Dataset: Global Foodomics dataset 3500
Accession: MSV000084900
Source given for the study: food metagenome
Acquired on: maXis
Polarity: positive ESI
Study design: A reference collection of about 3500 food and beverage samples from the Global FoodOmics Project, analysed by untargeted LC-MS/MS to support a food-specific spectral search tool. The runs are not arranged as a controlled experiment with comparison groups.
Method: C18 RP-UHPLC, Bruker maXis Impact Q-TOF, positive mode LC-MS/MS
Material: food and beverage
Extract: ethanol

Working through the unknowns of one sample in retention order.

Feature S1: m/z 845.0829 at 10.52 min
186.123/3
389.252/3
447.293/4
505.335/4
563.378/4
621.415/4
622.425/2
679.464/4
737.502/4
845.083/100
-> No formula scored well. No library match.

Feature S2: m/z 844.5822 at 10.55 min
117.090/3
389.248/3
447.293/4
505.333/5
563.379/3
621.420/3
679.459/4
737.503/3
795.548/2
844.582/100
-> Ion formula probably C47H84NNaO8P+.
Peaks: 844.582 C47H84NNaO8P+ precursor; 679.459 C38H66NO7P+•; 505.333 C29H48NO4P+•; 389.248 C27H33O2+; 117.090 C6H13O2+

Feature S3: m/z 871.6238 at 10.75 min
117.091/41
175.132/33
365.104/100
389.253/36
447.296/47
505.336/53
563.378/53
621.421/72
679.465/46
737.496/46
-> No formula scored well. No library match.

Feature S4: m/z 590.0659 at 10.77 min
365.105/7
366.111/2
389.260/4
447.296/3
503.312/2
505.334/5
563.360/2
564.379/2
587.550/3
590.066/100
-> Reads as inorganic or metal-containing ion. A better scan would help confirm this. Estimated probability 0.78.

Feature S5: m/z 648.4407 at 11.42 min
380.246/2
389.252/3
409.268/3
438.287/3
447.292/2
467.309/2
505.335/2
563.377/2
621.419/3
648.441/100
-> Ion formula probably C39H63NNaO3S+. A better scan would help confirm this. Estimated probability 0.68.
Peaks: 648.441 C39H63NNaO3S+ precursor; 621.419 C37H60NNaO3S+•; 505.335 C31H48NNaOS+•; 447.292 C27H43O3S+; 389.252 C24H37O2S+

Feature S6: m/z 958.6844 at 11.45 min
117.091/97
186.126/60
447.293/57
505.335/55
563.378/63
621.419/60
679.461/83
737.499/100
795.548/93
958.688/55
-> By mass alone: 117.091 C6H13O2+. No formula scored well. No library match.

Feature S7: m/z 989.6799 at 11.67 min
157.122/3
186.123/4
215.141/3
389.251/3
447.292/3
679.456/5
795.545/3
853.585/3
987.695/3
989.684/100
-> By mass alone: 157.122 C9H17O2+. No formula scored well. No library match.

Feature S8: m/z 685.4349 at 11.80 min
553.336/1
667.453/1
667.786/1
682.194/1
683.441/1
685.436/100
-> Ion formula probably C42H63NaO4P+. Another ion of the same compound would help confirm this.

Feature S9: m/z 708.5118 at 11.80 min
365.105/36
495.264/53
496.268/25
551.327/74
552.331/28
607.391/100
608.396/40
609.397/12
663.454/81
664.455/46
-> Mass differences fit C2H7N to 663.454. Candidate ion formulas, none certain: C44H71NO4P+, score 0.09. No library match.

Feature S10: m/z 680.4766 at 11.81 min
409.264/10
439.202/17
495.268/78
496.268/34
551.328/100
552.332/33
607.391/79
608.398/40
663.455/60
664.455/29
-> Likely Tris(2,4-di-tert-butylphenyl)phosphate, CC(C)(C)c1ccc(OP(=O)(Oc2ccc(C(C)(C)C)cc2C(C)(C)C)Oc2ccc(C(C)(C)C)cc2C(C)(C)C)c(C(C)(C)C)c1 (C42H63O4P, [M+NH4]+). Estimated probability 0.80.
Possible structures for C42H63O4P [M+NH4]+ (probability): Tris(2,4-di-tert-butylphenyl)phosphate, CC(C)(C)c1ccc(OP(=O)(Oc2ccc(C(C)(C)C)cc2C(C)(C)C)Oc2ccc(C(C)(C)C)cc2C(C)(C)C)c(C(C)(C)C)c1, p=80%; not listed, p=20%
Peaks: 663.455 C42H64O4P+ loss of NH3; 608.398 C38H57O4P+•; 607.391 C38H56O4P+ loss of C4H11N; 551.328 C34H48O4P+; 439.202 C26H32O4P+

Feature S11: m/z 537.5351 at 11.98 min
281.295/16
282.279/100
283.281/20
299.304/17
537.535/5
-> [M+H]+ of C34H68N2O2; a weak lead is N-[2-(hexadecanoylamino)ethyl]hexadecanamide, CCCCCCCCCCCCCCCC(=O)NCCNC(=O)CCCCCCCCCCCCCCC or something close to it. Estimated probability 0.68.
Possible structures for C34H68N2O2 [M+H]+ (probability): N-[2-(hexadecanoylamino)ethyl]hexadecanamide, CCCCCCCCCCCCCCCC(=O)NCCNC(=O)CCCCCCCCCCCCCCC, p=68%; not listed, p=32%
Peaks: 537.535 C34H69N2O2+ precursor; 299.304 C18H39N2O+; 282.279 C18H36NO+; 281.295 C18H37N2+

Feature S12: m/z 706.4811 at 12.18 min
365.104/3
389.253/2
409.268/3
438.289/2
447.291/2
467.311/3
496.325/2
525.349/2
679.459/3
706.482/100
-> Ion formula probably C40H69NO7P+. A better scan would help confirm this.

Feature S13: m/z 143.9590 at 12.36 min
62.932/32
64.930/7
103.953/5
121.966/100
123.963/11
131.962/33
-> Reads as inorganic or metal-containing ion. Estimated probability 0.80.

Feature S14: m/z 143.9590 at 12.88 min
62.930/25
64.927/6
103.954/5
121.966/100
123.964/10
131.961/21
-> Reads as inorganic or metal-containing ion. Estimated probability 0.80.

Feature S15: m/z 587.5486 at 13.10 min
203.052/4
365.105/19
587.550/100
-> Ion formula C36H72N2NaO2+; adduct and structure open. Another ion of the same compound would help confirm this.

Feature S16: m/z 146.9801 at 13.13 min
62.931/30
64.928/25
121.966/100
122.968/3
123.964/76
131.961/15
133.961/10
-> Reads as inorganic or metal-containing ion. Estimated probability 0.80.

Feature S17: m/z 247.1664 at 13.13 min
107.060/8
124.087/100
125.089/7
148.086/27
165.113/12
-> Ion formula probably C12H19N6+. Estimated probability 0.74.
Peaks: 165.113 C8H13N4+ loss of C4H6N2; 148.086 C8H10N3+ loss of C4H9N3; 124.087 C6H10N3+; 107.060 C6H7N2+

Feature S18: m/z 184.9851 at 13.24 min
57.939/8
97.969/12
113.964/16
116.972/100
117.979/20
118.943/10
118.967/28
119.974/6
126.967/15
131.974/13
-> Reads as inorganic or metal-containing ion. Estimated probability 0.80.

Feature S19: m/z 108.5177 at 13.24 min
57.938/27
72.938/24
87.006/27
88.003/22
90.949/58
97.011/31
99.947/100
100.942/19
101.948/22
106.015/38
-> Reads as inorganic or metal-containing ion. A better scan would help confirm this. Estimated probability 0.78.

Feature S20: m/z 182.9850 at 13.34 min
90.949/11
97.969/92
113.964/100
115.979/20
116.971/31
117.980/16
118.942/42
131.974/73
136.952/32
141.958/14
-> Reads as inorganic or metal-containing ion. Estimated probability 0.80.
